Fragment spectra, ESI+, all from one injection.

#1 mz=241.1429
241.1418/11 [C13H21O4+ (precursor)], 223.1322/31 [C13H19O3+ (loss of H2O)], 205.1219/48 [C13H17O2+ (loss of 2 H2O)], 200.1173/20, 199.1155/100, 198.1121/20, 182.0891/7, 181.1583/25, 177.1269/10 [C12H17O+ (loss of CH2O2 + H2O)], 163.1112/7 [C11H15O+ (loss of C2H6O3)], 159.1164/8 [C12H15+ (loss of CH6O4)], 154.0941/9, 151.1115/10 [C10H15O+ (loss of C3H6O3)], 139.0750/8 [C8H11O2+], 125.0958/10 [C8H13O+], 125.0595/15 [C7H9O2+], 123.0802/16 [C8H11O+], 121.0645/13 [C8H9O+], 95.0853/7 [C7H11+], 93.0698/6 [C7H9+], 85.0646/12 [C5H9O+], 57.0700/42 [C4H9+]
Result: Ion C13H21O4+, likely [M+H]+ of C13H20O4; structure open. (p = 0.88). Elutes at 267 s.

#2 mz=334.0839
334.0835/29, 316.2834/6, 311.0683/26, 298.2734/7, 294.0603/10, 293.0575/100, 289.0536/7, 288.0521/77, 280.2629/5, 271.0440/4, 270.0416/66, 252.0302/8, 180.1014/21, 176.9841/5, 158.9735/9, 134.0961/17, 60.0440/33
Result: Fragments with one fitting formula: 134.0961 C9H12N+, 60.0440 C2H6NO+. No formula scored well. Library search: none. Elutes at 268 s.

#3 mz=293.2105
293.2110/16 [C18H29O3+ (precursor)], 275.2004/49 [C18H27O2+ (loss of H2O)], 275.0908/26, 257.1893/17 [C18H25O+ (loss of 2 H2O)], 257.0802/100, 248.1275/27, 239.1786/17 [C18H23+ (loss of 3 H2O)], 229.0855/27, 185.1321/31, 161.1320/18 [C12H17+], 149.0957/17 [C10H13O+], 145.1009/15 [C11H13+], 133.1009/16 [C10H13+], 131.0853/15 [C10H11+], 121.1009/20 [C9H13+], 119.0853/27 [C9H11+], 107.0853/22 [C8H11+], 105.0697/14 [C8H9+], 95.0853/20 [C7H11+], 93.0697/21 [C7H9+], 81.0697/19 [C6H9+], 57.0337/22 [C3H5O+]
Result: Composition C18H29O3+; not identified further. (p = 1.00). Elutes at 273 s.

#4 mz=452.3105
452.3106/11 [C24H42N3O5+ (precursor)], 213.1309/4, 212.1275/53 [C11H18NO3+], 184.1328/41 [C10H18NO2+], 100.1118/100 [C6H14N+], 70.0650/24 [C4H8N+]
Result: Ion C24H42N3O5+, likely [M+H]+ of C24H41N3O5; structure open. Class: Peptidomimetics. (p = 0.81). Elutes at 276 s.

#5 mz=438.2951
438.2940/16 [C23H40N3O5+ (precursor)], 325.2113/5 [C17H29N2O4+], 213.1309/5, 212.1276/62 [C11H18NO3+], 184.1328/44 [C10H18NO2+], 100.1118/8 [C6H14N+], 86.0962/100 [C5H12N+], 70.0650/27 [C4H8N+]
Result: Ion C23H40N3O5+, likely [M+H]+ of C23H39N3O5; structure open. Class: Peptidomimetics. (p = 0.82). Elutes at 276 s.

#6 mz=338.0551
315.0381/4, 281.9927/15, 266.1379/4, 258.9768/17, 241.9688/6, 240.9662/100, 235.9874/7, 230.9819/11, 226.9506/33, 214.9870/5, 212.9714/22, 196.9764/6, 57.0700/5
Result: Reads as inorganic or metal-containing ion. (p = 0.80). Elutes at 277 s.

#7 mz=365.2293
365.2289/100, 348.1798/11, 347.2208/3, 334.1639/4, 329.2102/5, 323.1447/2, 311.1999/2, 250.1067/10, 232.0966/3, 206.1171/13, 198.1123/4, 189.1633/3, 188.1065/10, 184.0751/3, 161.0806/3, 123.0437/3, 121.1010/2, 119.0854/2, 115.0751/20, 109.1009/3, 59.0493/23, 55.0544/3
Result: Ion formula probably C19H34NaO5+. A better scan would help confirm this. Elutes at 279 s.

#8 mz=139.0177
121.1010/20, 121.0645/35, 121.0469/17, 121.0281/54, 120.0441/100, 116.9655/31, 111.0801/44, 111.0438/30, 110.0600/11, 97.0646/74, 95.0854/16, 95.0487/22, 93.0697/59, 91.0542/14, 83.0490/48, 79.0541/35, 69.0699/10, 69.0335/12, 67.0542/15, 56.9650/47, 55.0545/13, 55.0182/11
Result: Reads as calcium adduct ion (CaC4H7N2O+). A better scan would help confirm this. (p = 0.77). Elutes at 280 s.

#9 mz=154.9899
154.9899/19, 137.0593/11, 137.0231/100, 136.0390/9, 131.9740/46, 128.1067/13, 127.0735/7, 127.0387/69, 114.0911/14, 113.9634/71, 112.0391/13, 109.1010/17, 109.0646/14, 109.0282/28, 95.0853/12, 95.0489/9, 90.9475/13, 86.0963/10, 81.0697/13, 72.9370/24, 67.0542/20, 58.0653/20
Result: Reads as iron adduct ion (FeC4H7N2O+). (p = 0.93). Elutes at 282 s.

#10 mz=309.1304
309.1302/100 [C14H22NaO6+ (precursor)], 291.1960/14, 286.0862/9, 280.1537/9, 273.1846/14, 253.9977/10, 249.1092/7 [C12H18NaO4+ (loss of C2H4O2)], 230.9819/34, 226.9505/27, 212.9713/29, 207.1199/10, 206.1171/52, 137.0594/29 [C8H9O2+], 135.1165/13 [C10H15+], 121.1009/8 [C9H13+], 109.0646/24 [C7H9O+], 107.0853/9 [C8H11+], 99.0802/9 [C6H11O+], 95.0853/14 [C7H11+], 93.0697/11 [C7H9+], 81.0697/12 [C6H9+], 57.0701/28 [C4H9+]
Result: Ion formula probably C14H22NaO6+. This ion alone may not settle the call. (p = 0.80). Elutes at 284 s.

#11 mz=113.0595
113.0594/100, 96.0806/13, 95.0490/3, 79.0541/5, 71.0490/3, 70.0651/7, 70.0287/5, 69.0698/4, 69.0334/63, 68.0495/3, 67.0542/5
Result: Fragments with one fitting formula: 79.0541 C6H7+, 70.0287 C3H4NO+, 69.0698 C5H9+, 69.0334 C4H5O+, 67.0542 C5H7+. No formula scored well. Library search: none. Elutes at 286 s.

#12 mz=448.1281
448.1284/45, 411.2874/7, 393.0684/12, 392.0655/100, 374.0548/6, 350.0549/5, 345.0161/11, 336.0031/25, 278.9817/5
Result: Reads as metal adduct ion. (p = 0.50). Elutes at 286 s.

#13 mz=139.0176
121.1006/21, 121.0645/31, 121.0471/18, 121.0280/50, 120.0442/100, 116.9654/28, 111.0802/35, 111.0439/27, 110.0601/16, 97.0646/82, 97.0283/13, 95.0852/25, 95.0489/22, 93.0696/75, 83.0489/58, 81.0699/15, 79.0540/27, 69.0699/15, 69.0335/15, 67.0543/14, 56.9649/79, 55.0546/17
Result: Reads as calcium adduct ion (CaC4H7N2O+). A better scan would help confirm this. (p = 0.77). Elutes at 292 s.

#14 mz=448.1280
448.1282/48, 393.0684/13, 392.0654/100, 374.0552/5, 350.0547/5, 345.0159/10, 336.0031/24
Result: Reads as metal adduct ion. (p = 0.50). Elutes at 297 s.

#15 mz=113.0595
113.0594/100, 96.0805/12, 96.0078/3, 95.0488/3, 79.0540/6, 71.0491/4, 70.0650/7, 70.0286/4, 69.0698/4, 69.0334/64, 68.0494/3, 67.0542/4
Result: Fragments with one fitting formula: 79.0540 C6H7+, 71.0491 C4H7O+, 70.0286 C3H4NO+, 69.0698 C5H9+, 69.0334 C4H5O+, 67.0542 C5H7+. No formula scored well. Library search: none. Elutes at 298 s.

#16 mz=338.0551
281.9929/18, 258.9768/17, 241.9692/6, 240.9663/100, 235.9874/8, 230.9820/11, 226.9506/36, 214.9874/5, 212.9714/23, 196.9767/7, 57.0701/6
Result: Reads as inorganic or metal-containing ion. (p = 0.80). Elutes at 301 s.

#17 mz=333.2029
333.2027/100 [C18H30NaO4+ (precursor)], 316.2835/1, 315.1924/8 [C18H28NaO3+ (loss of H2O)], 315.0647/2, 311.0680/2, 304.0720/2, 293.0576/11, 291.0642/1, 288.0522/8, 287.0688/1, 273.0540/2, 270.0419/7, 255.1585/2 [C14H23O4+ (loss of C4H7Na)], 184.1049/2, 183.1013/13 [C10H15O3+], 139.0753/2 [C8H11O2+], 135.1165/1 [C10H15+], 123.0802/5 [C8H11O+], 98.0680/2, 97.0646/23 [C6H9O+], 95.0854/1 [C7H11+], 60.0446/3
Result: Ion C18H30NaO4+, likely [M+Na]+ of C18H30O4; structure open. A better scan would help confirm this. (p = 0.79). Elutes at 303 s.

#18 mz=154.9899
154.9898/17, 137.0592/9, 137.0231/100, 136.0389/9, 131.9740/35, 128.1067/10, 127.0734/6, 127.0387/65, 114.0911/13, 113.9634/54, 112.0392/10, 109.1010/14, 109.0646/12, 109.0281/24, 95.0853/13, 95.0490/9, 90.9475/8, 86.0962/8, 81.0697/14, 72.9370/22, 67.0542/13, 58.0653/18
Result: Reads as iron adduct ion (FeC4H7N2O+). (p = 0.93). Elutes at 311 s.

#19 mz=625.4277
581.3720/18, 580.3687/100 [C29H50N5O7+ (loss of C2H7N)], 552.3747/28 [C28H50N5O6+ (loss of C3H7NO)], 482.3033/7, 481.3013/41 [C24H41N4O6+], 467.2785/11, 454.3082/12, 453.3061/56 [C23H41N4O5+], 439.2901/12 [C22H39N4O5+], 368.2547/12, 340.2221/7 [C17H30N3O4+], 283.1641/7 [C14H23N2O4+], 271.1642/11 [C13H23N2O4+], 212.1277/14 [C11H18NO3+], 195.1206/10, 194.1172/93 [C11H16NO2+], 175.1073/14 [C7H15N2O3+], 166.1224/6 [C10H16NO+], 157.0967/29 [C7H13N2O2+], 114.0548/17 [C5H8NO2+], 70.0651/8 [C4H8N+], 58.0653/24 [C3H8N+]
Result: Ion C31H57N6O7+, likely [M+NH4]+ of C31H53N5O7; structure open. (p = 0.77). Elutes at 312 s.
Structure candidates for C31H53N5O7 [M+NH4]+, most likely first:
  0.19 CCC(C)C1NC(=O)C2CCCN2C(=O)C(C(C)CC)OC(=O)CCNC(=O)C(C)N(C)C(=O)C(C(C)CC)N(C)C1=O
  0.81 other

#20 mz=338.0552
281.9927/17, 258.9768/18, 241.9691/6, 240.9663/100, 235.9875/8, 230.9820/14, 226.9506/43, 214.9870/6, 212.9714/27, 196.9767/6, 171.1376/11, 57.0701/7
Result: Reads as inorganic or metal-containing ion. (p = 0.80). Elutes at 312 s.

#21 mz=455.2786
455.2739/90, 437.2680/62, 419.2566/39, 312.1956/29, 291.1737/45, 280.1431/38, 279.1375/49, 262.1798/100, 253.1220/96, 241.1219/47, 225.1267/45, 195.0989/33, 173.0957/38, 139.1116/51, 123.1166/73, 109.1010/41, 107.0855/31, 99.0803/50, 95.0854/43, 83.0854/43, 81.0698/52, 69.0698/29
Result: Mass differences fit H2O to 437.2680, 2 H2O to 419.2566. Fragments with one fitting formula: 139.1116 C9H15O+, 123.1166 C9H15+, 109.1010 C8H13+, 107.0855 C8H11+, 99.0803 C6H11O+, 95.0854 C7H11+, 83.0854 C6H11+, 81.0698 C6H9+, 69.0698 C5H9+. No formula scored well. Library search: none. Elutes at 315 s.

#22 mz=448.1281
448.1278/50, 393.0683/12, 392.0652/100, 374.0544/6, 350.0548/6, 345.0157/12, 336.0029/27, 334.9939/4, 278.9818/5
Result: Reads as metal adduct ion. (p = 0.50). Elutes at 320 s.

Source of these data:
Source: Alternaria
MS platform: Q Exactive
Study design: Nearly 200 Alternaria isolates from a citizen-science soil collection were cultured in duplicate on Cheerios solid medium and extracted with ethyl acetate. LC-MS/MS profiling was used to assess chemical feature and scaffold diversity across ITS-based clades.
Sample: method: C18 reverse phase, positive ESI, Q Exactive; time: 3 weeks; extract: ethyl acetate; material: fungal culture extract
Study: Chemical and Genetic Fungal Diversity
